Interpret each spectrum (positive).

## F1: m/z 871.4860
86.097 = 30 C5H12N+; 120.081 = 27 C8H10N+; 127.087 = 12 C6H11N2O+; 136.076 = 26 C8H10NO+; 141.102 = 12 C7H13N2O+; 155.082 = 76 C7H11N2O2+; 169.097 = 16 C8H13N2O2+; 183.150 = 94 C10H19N2O+; 185.166 = 18 C10H21N2O+; 199.108 = 49 C9H15N2O3+;
211.144 = 15 C11H19N2O2+; 213.160 = 21 C11H21N2O2+; 217.134 = 89 C13H17N2O+; 227.103 = 69; 229.118 = 27; 235.145 = 19 C13H19N2O2+; 240.171 = 19 C12H22N3O2+; 245.130 = 45 C14H17N2O2+; 252.135 = 33 C12H18N3O3+; 263.140 = 16 C14H19N2O3+;
326.171 = 9; 337.224 = 72; 344.182 = 100; 365.220 = 42; 588.305 = 38; 609.340 = 17; 659.340 = 11; 871.474 = 16
-> C43H67N8O11+; most likely C43H66N8O11 as [M+H]+. No structure assigned. A better scan would help confirm this. (p = 0.90). tR 3.0 min.

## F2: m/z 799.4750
86.097 = 14 C5H12N+; 91.926 = 3; 101.071 = 3; 115.087 = 25 C5H11N2O+; 120.082 = 3; 155.082 = 4; 169.134 = 41 C9H17N2O+; 185.165 = 12 C10H21N2O+; 197.129 = 21 C10H17N2O2+; 198.124 = 17 C9H16N3O2+;
213.160 = 13 C11H21N2O2+; 226.119 = 71 C10H16N3O3+; 226.154 = 4; 234.035 = 3; 244.129 = 3; 276.134 = 17 C14H18N3O3+; 277.118 = 14; 294.146 = 5; 310.213 = 11 C16H28N3O3+; 374.172 = 5;
381.290 = 3; 391.199 = 100; 391.247 = 5; 409.283 = 3; 537.339 = 3; 552.627 = 3; 587.316 = 20; 619.955 = 3
-> C40H63N8O9+; most likely C40H62N8O9 as [M+H]+. No structure assigned. (p = 0.89). tR 3.0 min.

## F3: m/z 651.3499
84.081 = 3; 86.097 = 19 C5H12N+; 110.072 = 4; 116.071 = 4; 120.081 = 5 C8H10N+; 133.092 = 3; 167.082 = 5 C8H11N2O2+; 183.150 = 13 C10H19N2O+; 184.109 = 5; 195.076 = 7 C9H11N2O3+;
212.104 = 50; 229.155 = 96; 230.114 = 5; 244.131 = 8; 309.150 = 4; 329.242 = 4; 342.144 = 5; 439.195 = 24; 440.250 = 20; 483.823 = 4;
506.273 = 5; 552.282 = 36; 651.350 = 100 precursor
-> [M+Na]+ of C32H48N6O7; a weak lead is CCC(C)C(NC(=O)C1CCCN1C(=O)C(Cc1ccccc1)NC(=O)C1CCCN1C(=O)CN)C(=O)NC(C(=O)O)C(C)C or something close to it. Class: Polypeptides. This ion alone may not settle the call. (p = 0.51). tR 3.0 min.

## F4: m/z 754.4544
98.060 = 5 C5H8NO+; 126.055 = 6 C6H8NO2+; 166.087 = 3; 169.134 = 30 C9H17N2O+; 195.113 = 5 C10H15N2O2+; 197.129 = 52 C10H17N2O2+; 263.139 = 55 C14H19N2O3+; 296.197 = 33 C15H26N3O3+; 360.193 = 100; 367.273 = 5;
393.250 = 4; 395.267 = 10; 492.318 = 4; 754.455 = 8 precursor
-> Best ion formula, uncertain: C39H60N7O8+. (p = 0.69). tR 3.0 min.
Ranked candidates for C39H59N7O8 [M+H]+: CC(C)C(NC(=O)C1CCCN1)C(=O)NC(C(=O)NC(C(=O)N1CCCC1C(=O)N1CCCC1C(=O)NC(Cc1ccccc1)C(=O)O)C(C)C)C(C)C (in silico), p=0.07 | CC(C)C(N)C(=O)N1CCCC1C(=O)NC(C(=O)NC(C(=O)N1CCCC1C(=O)N1CCCC1C(=O)NC(Cc1ccccc1)C(=O)O)C(C)C)C(C)C (in silico), p=0.03 | none of these, p=0.90

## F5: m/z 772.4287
86.097 = 45 C5H12N+; 110.072 = 11 C5H8N3+; 115.087 = 6 C5H11N2O+; 120.081 = 22 C8H10N+; 127.087 = 28 C6H11N2O+; 155.082 = 43 C7H11N2O2+; 183.149 = 100 C10H19N2O+; 199.108 = 19 C9H15N2O3+; 211.144 = 61 C11H19N2O2+; 217.135 = 35 C13H17N2O+;
223.146 = 7 C12H19N2O2+; 227.103 = 19; 229.156 = 10 C11H21N2O3+; 245.130 = 6 C14H17N2O2+; 261.145 = 29; 263.138 = 6; 268.168 = 6; 284.140 = 17 C16H18N3O2+; 324.228 = 10; 358.198 = 26;
360.191 = 6; 371.210 = 6; 387.237 = 6; 471.281 = 39; 544.770 = 6; 602.319 = 9; 625.373 = 9; 772.422 = 22 precursor
-> Best ion formula, uncertain: C38H58N7O10+. (p = 0.65). tR 3.0 min.

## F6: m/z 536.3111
83.941 = 6; 86.097 = 13 C5H12N+; 116.071 = 11 C5H10NO2+; 126.055 = 8 C6H8NO2+; 130.025 = 6 C3H4N3O3+; 183.150 = 10 C10H19N2O+; 211.145 = 8 C11H19N2O2+; 229.155 = 94 C11H21N2O3+; 305.153 = 7; 326.208 = 100 C16H28N3O4+;
390.333 = 7; 400.133 = 6; 532.656 = 6
-> Best ion formula, uncertain: C26H42N5O7+. (p = 0.68). tR 3.0 min.

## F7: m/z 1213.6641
86.097 = 19 C5H12N+; 120.081 = 10 C8H10N+; 133.061 = 6 C4H9N2O3+; 136.076 = 27 C8H10NO+; 155.082 = 80 C7H11N2O2+; 183.150 = 100 C10H19N2O+; 185.165 = 21 C10H21N2O+; 211.145 = 8 C11H19N2O2+; 213.088 = 5; 213.161 = 10 C11H21N2O2+;
217.134 = 28 C13H17N2O+; 230.114 = 55; 233.127 = 8; 240.172 = 17 C12H22N3O2+; 245.129 = 23 C14H17N2O2+; 251.070 = 5; 252.135 = 41 C12H18N3O3+; 261.123 = 6; 337.224 = 77; 348.430 = 5;
365.220 = 38; 374.207 = 5; 377.075 = 5; 403.751 = 6; 408.192 = 5; 594.327 = 51; 1035.246 = 5; 1149.366 = 5
-> [M+H]+ of C61H88N12O14; a weak lead is CCC(C)C(NC(=O)C1CCCN1C(=O)CNC(=O)C1CCCN1C(=O)C(Cc1ccccc1)NC(=O)C1CCCN1C(=O)C(Cc1ccc(O)cc1)NC(=O)C(NC(=O)C(N)CC(C)C)C(C)C)C(=O)N1CCCC1C(=O)NC(CC(N)=O)C(=O)O or something close to it. (p = 0.51). tR 3.1 min.
Ranked candidates for C61H88N12O14 [M+H]+: CCC(C)C(NC(=O)C1CCCN1C(=O)CNC(=O)C1CCCN1C(=O)C(Cc1ccccc1)NC(=O)C1CCCN1C(=O)C(Cc1ccc(O)cc1)NC(=O)C(NC(=O)C(N)CC(C)C)C(C)C)C(=O)N1CCCC1C(=O)NC(CC(N)=O)C(=O)O, p=0.29 | none of these, p=0.71

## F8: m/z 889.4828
86.097 = 2; 120.081 = 5 C8H10N+; 127.087 = 13 C6H11N2O+; 136.076 = 15 C8H10NO+; 155.082 = 34 C7H11N2O2+; 183.150 = 7 C10H19N2O+; 217.134 = 33 C13H17N2O+; 229.155 = 100 C11H21N2O3+; 233.129 = 2; 235.145 = 16 C13H19N2O2+;
240.172 = 2; 245.129 = 15 C14H17N2O2+; 252.135 = 4 C12H18N3O3+; 263.139 = 14; 268.167 = 2; 270.145 = 4; 286.176 = 25; 337.224 = 6; 360.193 = 5; 365.222 = 2;
383.230 = 82; 399.203 = 4; 530.298 = 3; 627.351 = 19; 889.486 = 3 precursor
-> [M+H]+ of C46H64N8O10; a weak lead is CCC(C)C(NC(=O)C1CCCN1C(=O)CNC(=O)C1CCCN1C(=O)C(Cc1ccccc1)NC(=O)C1CCCN1C(=O)C(Cc1ccc(O)cc1)NC(=O)C(N)C(C)C)C(=O)O or something close to it. Class: Carboxylic acids and derivatives. (p = 0.51). tR 3.1 min.
Ranked candidates for C46H64N8O10 [M+H]+: CCC(C)C(NC(=O)C1CCCN1C(=O)CNC(=O)C1CCCN1C(=O)C(Cc1ccccc1)NC(=O)C1CCCN1C(=O)C(Cc1ccc(O)cc1)NC(=O)C(N)C(C)C)C(=O)O, p=0.37 | CCC(C)C(NC(=O)C1CCCN1C(=O)CNC(=O)C1CCCN1C(=O)C(Cc1ccccc1)NC(=O)C1CCCN1C(=O)C(NC(=O)C(N)Cc1ccc(O)cc1)C(C)C)C(=O)O (in silico), p=0.03 | none of these, p=0.60

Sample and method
Sample origin: Bacillus subtilis
Acquired on: Q Exactive
Sample: genotype: surfactin (srf) cluster knockout
Title: IIN - Bacillus subtilis delta-SRF
Tags: Metabolomics, Surfactine, Bacillus subtilis, Ion Identity Networking
